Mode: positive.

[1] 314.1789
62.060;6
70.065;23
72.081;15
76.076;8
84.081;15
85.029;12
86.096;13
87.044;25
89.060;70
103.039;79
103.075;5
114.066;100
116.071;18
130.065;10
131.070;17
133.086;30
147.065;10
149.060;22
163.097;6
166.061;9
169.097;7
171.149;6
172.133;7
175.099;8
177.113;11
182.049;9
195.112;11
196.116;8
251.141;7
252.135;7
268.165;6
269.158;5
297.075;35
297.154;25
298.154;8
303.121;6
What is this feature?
Losses from the precursor: NH3 to 297.154. Fragments with one fitting formula: 172.133 C9H18NO2+, 131.070 C6H11O3+, 116.071 C5H10NO2+, 114.066 C4H8N3O+, 103.075 C5H11O2+, 103.039 C4H7O3+, 89.060 C4H9O2+, 87.044 C4H7O2+, 86.096 C5H12N+, 85.029 C4H5O2+, 84.081 C5H10N+, 76.076 C3H10NO+, 72.081 C4H10N+, 70.065 C4H8N+, 62.060 C2H8NO+. Commonly read as 89.060 (polyethylene glycol unit), 84.081 (lysine or pipecolate immonium), 70.065 (proline immonium), though other structures fit. Formula: undetermined. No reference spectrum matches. Observed at 47 s.

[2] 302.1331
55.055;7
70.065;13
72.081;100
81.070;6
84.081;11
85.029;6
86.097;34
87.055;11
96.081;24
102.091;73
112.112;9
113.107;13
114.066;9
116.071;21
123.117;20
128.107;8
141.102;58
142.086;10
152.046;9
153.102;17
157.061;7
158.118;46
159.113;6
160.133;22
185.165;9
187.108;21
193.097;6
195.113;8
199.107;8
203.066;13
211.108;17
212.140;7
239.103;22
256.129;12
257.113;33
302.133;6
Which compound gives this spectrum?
Losses from the precursor: CH3NO to 257.113. Fragments with one fitting formula: 160.133 C8H18NO2+, 159.113 C7H15N2O2+, 158.118 C8H16NO2+, 157.061 C6H9N2O3+, 153.102 C8H13N2O+, 152.046 C6H6N3O2+, 142.086 C7H12NO2+, 141.102 C7H13N2O+, 128.107 C7H14NO+, 123.117 C9H15+, 116.071 C5H10NO2+, 114.066 C4H8N3O+, 113.107 C6H13N2+, 112.112 C7H14N+, 102.091 C5H12NO+, 96.081 C6H10N+, 87.055 C3H7N2O+, 86.097 C5H12N+, 85.029 C4H5O2+, 84.081 C5H10N+, 81.070 C6H9+, 72.081 C4H10N+, 70.065 C4H8N+, 55.055 C4H7+. Commonly read as 86.097 (leucine or isoleucine immonium), though other structures fit. Formula: undetermined. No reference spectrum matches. Observed at 48 s.

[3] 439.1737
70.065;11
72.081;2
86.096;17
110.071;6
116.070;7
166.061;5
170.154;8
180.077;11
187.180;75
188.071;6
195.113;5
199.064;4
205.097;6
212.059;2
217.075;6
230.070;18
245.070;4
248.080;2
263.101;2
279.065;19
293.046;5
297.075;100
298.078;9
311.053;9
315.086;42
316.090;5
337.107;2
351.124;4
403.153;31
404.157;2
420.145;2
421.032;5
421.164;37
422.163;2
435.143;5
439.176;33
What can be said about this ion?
Losses from the precursor: H2O to 421.164, 2 H2O to 403.153. Fragments with one fitting formula: 116.070 C5H10NO2+, 110.071 C5H8N3+, 86.096 C5H12N+, 70.065 C4H8N+. Commonly read as 86.096 (leucine or isoleucine immonium), though other structures fit. Formula candidates: C20H28ClN4O5+ (94% of fragment height); C24H24N4NaO3+ (91% of fragment height). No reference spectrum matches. Observed at 48 s.

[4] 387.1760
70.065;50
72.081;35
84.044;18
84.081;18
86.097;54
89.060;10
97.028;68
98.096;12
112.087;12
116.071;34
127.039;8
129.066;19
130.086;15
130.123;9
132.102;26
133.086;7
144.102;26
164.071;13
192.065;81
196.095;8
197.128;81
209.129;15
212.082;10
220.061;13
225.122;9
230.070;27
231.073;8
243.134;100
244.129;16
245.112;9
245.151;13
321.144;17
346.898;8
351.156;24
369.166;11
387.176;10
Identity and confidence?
Tentative composition C17H27N2O8+. (p = 0.64). Observed at 50 s.
Assigned peaks: 70.065 C4H8N+; 72.081 C4H10N+; 84.044 C4H6NO+; 84.081 C5H10N+; 86.097 C5H12N+; 89.060 C4H9O2+; 97.028 C5H5O2+; 98.096 C6H12N+; 116.071 C5H10NO2+; 127.039 C6H7O3+; 129.066 C5H9N2O2+; 130.086 C6H12NO2+; 130.123 C7H16NO+; 132.102 C6H14NO2+; 144.102 C7H14NO2+; 164.071 C9H10NO2+; 192.065 C10H10NO3+; 197.128 C10H17N2O2+; 209.129 C11H17N2O2+; 243.134 C11H19N2O4+; 245.151 C11H21N2O4+; 321.144 C16H21N2O5+ (CH6O3 lost); 351.156 C17H23N2O6+ (2 H2O lost); 369.166 C17H25N2O7+ (H2O lost); 387.176 C17H27N2O8+ (precursor)

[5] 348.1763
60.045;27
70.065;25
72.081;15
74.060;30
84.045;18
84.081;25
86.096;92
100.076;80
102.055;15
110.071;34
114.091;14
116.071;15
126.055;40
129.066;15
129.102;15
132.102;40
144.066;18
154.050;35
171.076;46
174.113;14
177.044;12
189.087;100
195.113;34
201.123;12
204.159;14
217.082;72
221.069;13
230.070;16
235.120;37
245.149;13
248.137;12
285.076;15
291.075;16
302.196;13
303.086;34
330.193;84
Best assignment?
Tentative composition C14H26N3O7+. (p = 0.71). Observed at 52 s.
Assigned peaks: 60.045 C2H6NO+; 70.065 C4H8N+; 72.081 C4H10N+; 74.060 C3H8NO+; 84.045 C4H6NO+; 84.081 C5H10N+; 86.096 C5H12N+; 100.076 C5H10NO+; 102.055 C4H8NO2+; 110.071 C5H8N3+; 114.091 C6H12NO+; 116.071 C5H10NO2+; 126.055 C6H8NO2+; 129.066 C5H9N2O2+; 129.102 C6H13N2O+; 132.102 C6H14NO2+; 144.066 C6H10NO3+; 154.050 C7H8NO3+; 171.076 C7H11N2O3+; 174.113 C8H16NO3+; 189.087 C7H13N2O4+; 195.113 C10H15N2O2+; 201.123 C9H17N2O3+; 204.159 C10H22NO3+; 217.082 C8H13N2O5+; 221.069 C11H11NO4+•; 230.070 C12H10N2O3+•; 235.120 C13H17NO3+•; 245.149 C11H21N2O4+
Candidates for C14H25N3O7 [M+H]+, with the chance of each: Ser-Glu-Ile, CCC(C)C(NC(=O)C(CCC(=O)O)NC(=O)C(N)CO)C(=O)O, p=19%; Ser-Glu-Leu, CC(C)CC(NC(=O)C(CCC(=O)O)NC(=O)C(N)CO)C(=O)O, p=9%; Ile-Glu-Ser, CCC(C)C(N)C(=O)NC(CCC(=O)O)C(=O)NC(CO)C(=O)O, p=4%; Thr-Asp-Ile, CCC(C)C(NC(=O)C(CC(=O)O)NC(=O)C(N)C(C)O)C(=O)O, p=4%; none of these, p=64%

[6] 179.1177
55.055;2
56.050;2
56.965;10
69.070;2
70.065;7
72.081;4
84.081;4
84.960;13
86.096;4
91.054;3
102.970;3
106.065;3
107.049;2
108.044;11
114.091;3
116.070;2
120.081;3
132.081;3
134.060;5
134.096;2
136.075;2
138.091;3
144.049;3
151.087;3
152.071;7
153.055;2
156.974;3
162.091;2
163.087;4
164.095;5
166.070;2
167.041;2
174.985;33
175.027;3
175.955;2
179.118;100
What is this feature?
Tentative composition C10H15N2O+. Observed at 55 s.

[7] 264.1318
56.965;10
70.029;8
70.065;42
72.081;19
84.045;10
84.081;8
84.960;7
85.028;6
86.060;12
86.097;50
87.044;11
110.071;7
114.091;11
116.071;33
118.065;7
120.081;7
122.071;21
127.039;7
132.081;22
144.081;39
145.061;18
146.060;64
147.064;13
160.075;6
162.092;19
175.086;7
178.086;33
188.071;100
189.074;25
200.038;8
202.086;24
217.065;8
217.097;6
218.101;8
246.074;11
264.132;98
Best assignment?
Tentative composition C11H19N3NaO3+. Another ion of the same compound would help confirm this. (p = 0.83). Observed at 57 s.
Assigned peaks: 70.029 C3H4NO+; 70.065 C4H8N+; 72.081 C4H10N+; 84.045 C4H6NO+; 84.081 C5H10N+; 85.028 C4H5O2+; 86.060 C4H8NO+; 86.097 C5H12N+; 87.044 C4H7O2+; 110.071 C5H8N3+; 114.091 C6H12NO+; 116.071 C5H10NO2+; 118.065 C8H8N+; 120.081 C8H10N+; 122.071 C6H8N3+; 127.039 C6H7O3+; 132.081 C9H10N+; 144.081 C10H10N+; 145.061 C5H9N2O3+; 146.060 C9H8NO+; 160.075 C10H10NO+; 162.092 C10H12NO+; 175.086 C10H11N2O+ (CH8NNaO2 lost); 178.086 C10H12NO2+ (CH7N2NaO lost); 264.132 C11H19N3NaO3+ (precursor)

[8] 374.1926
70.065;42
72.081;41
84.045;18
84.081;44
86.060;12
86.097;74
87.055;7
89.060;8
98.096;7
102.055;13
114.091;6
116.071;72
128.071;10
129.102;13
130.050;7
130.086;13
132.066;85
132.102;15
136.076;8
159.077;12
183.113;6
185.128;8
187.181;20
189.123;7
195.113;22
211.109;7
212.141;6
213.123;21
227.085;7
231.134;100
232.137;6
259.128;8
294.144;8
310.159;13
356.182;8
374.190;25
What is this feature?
Ion C16H28N3O7+, likely [M+H]+ of C16H27N3O7; structure open. (p = 0.75). Observed at 58 s.
Assigned peaks: 70.065 C4H8N+; 72.081 C4H10N+; 84.045 C4H6NO+; 84.081 C5H10N+; 86.060 C4H8NO+; 86.097 C5H12N+; 87.055 C3H7N2O+; 89.060 C4H9O2+; 98.096 C6H12N+; 102.055 C4H8NO2+; 114.091 C6H12NO+; 116.071 C5H10NO2+; 128.071 C6H10NO2+; 129.102 C6H13N2O+; 130.050 C5H8NO3+; 130.086 C6H12NO2+; 132.066 C5H10NO3+; 132.102 C6H14NO2+; 136.076 C8H10NO+; 159.077 C6H11N2O3+; 183.113 C9H15N2O2+; 185.128 C9H17N2O2+; 187.181 C10H23N2O+; 189.123 C8H17N2O3+; 195.113 C10H15N2O2+; 211.109 C10H15N2O3+; 213.123 C10H17N2O3+; 231.134 C10H19N2O4+; 259.128 C11H19N2O5+; 294.144 C14H20N3O4+ (C2H8O3 lost); 356.182 C16H26N3O6+ (H2O lost); 374.190 C16H28N3O7+ (precursor)

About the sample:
Species: Homo sapiens
MS platform: Q Exactive
Study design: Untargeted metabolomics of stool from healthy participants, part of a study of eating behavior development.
Sample: extract: ethanol-water (9:1); material: stool; method: C18 RP-UHPLC, Q Exactive, positive mode; clinical group: healthy
Project: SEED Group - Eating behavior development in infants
Keywords: Metabolomics
MassIVE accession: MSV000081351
